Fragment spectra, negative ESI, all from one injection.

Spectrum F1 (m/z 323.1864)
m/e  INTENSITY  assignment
57.035  18  C3H5O-
59.014  34  C2H3O2-
71.050  9  C4H7O-
83.050  14  C5H7O-
85.030  62  C4H5O2-
95.050  16  C6H7O-
97.066  9  C6H9O-
107.050  8  C7H7O-
109.066  51  C7H9O-
125.061  13  C7H9O2- loss of C11H18O3
127.077  9  C7H11O2- loss of C11H16O3
135.082  18  C9H11O- loss of C9H16O4
149.097  10  C10H13O- loss of C8H14O4
189.128  8  C13H17O- loss of C5H10O4
195.139  26  C12H19O2- loss of C6H8O3
203.144  43  C14H19O- loss of C4H8O4
209.119  16  C12H17O3- loss of C6H10O2
223.134  12  C13H19O3- loss of C5H8O2
243.176  41  C17H23O- loss of CH4O4
247.134  85  C15H19O3- loss of C3H8O2
250.121  11  C14H18O4-•
261.185  11
265.144  53
287.165  60  C18H23O3- loss of 2 H2O
288.168  8
305.176  100
306.178  12
323.186  10  precursor
Annotation?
Ion formula C18H27O5-; adduct and structure open. (p = 1.00). Energy setting: 27.5.

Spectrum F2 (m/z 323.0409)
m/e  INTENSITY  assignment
55.019  4
59.014  29  C2H3O2-
69.035  100  C4H5O-
71.014  3
79.019  5  C5H3O-
93.035  5  C6H5O-
95.014  3
96.960  4
97.030  19  C5H5O2-
99.009  25  C4H3O3-
101.061  18
137.025  5  C7H5O3- loss of C7H6O6
141.019  7  C6H5O4- loss of C8H6O5
185.009  52  C7H5O6- loss of C7H6O3
203.020  5  C7H7O7- loss of C7H4O2
323.042  8  precursor
What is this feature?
Best ion formula, uncertain: C14H11O9-. (p = 0.51). Energy setting: 27.5.

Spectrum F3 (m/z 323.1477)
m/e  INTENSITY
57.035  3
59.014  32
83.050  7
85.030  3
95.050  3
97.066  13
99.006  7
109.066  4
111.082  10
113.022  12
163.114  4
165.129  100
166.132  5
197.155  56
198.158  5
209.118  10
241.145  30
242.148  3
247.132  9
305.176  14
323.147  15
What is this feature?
By mass alone: 165.129 C11H17O-, 111.082 C7H11O-, 97.066 C6H9O-, 83.050 C5H7O-, 59.014 C2H3O2-. Energy setting: 27.5.

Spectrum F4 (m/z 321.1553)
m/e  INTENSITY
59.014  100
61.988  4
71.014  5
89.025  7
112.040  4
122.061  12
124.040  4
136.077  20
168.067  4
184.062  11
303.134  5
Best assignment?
By mass alone: 136.077 C8H10NO-, 122.061 C7H8NO-, 89.025 C3H5O3-, 71.014 C3H3O2-, 59.014 C2H3O2-. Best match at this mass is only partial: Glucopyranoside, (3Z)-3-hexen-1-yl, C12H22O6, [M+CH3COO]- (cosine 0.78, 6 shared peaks). Energy setting: 27.5.

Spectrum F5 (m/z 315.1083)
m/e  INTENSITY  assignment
123.045  66  C7H7O2- loss of C7H12O6
153.056  100  C8H9O3- loss of C6H10O5
154.059  4
Identity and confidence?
Tentatively Cimidahurinine, OCCc1ccc(O)c(OC2OC(CO)C(O)C(O)C2O)c1 or a related isomer (C14H20O8, [M-H]-). Likely class: Organooxygen compounds. (p = 0.51). Energy setting: 27.5.
Chance of each structure for C14H20O8 [M-H]-: 2-Hydroxy-4-(2-hydroxyethyl)phenyl-beta-D-glucopyranoside, OCCc1ccc(OC2OC(CO)C(O)C(O)C2O)c(O)c1 (10%); Cimidahurinine, OCCc1ccc(O)c(OC2OC(CO)C(O)C(O)C2O)c1 (5%); other (85%)

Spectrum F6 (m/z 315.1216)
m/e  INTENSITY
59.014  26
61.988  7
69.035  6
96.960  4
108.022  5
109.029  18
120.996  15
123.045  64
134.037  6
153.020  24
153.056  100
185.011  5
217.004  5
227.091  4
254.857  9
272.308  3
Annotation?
Formula candidates: C11H24O8P-, score 0.72. If C11H24O8P-: fragment formulas: 153.056 C8H9O3-, 153.020 C7H5O4-, 123.045 C7H7O2-, 109.029 C6H5O2-, 69.035 C4H5O-, 59.014 C2H3O2-. Energy setting: 27.5.

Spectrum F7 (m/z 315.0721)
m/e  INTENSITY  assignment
109.030  71  C6H5O2-
123.045  3
153.019  100  C7H5O4- loss of C6H10O5
153.055  4
154.023  4
315.072  15  precursor
Identity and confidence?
Tentatively 2,3-dihydroxybenzoic acid 3-O-glucoside, O=C(O)c1cccc(OC2OC(CO)C(O)C(O)C2O)c1O or a related isomer (C13H16O9, [M-H]-). Likely class: Organooxygen compounds. (p = 0.51). Energy setting: 27.5.
Chance of each structure for C13H16O9 [M-H]-: 2,3-dihydroxybenzoic acid 3-O-glucoside, O=C(O)c1cccc(OC2OC(CO)C(O)C(O)C2O)c1O (18%); Protocatechuic acid 3-glucoside, O=C(O)c1ccc(O)c(OC2OC(CO)C(O)C(O)C2O)c1 (9%); Protocatechuic acid 4-O-beta-glucoside, O=C(O)c1ccc(OC2OC(CO)C(O)C(O)C2O)c(O)c1 (6%); other (67%)

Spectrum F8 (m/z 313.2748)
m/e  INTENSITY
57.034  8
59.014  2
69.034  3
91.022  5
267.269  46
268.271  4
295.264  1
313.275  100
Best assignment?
Ion formula C19H37O3-; adduct and structure open. Energy setting: 27.5.

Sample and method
Source given for the study: Boehmeria nivea
MS platform: Q Exactive
Title: Reference metabolome of Boehmeria nivea, several tissues, redundant spectra removed
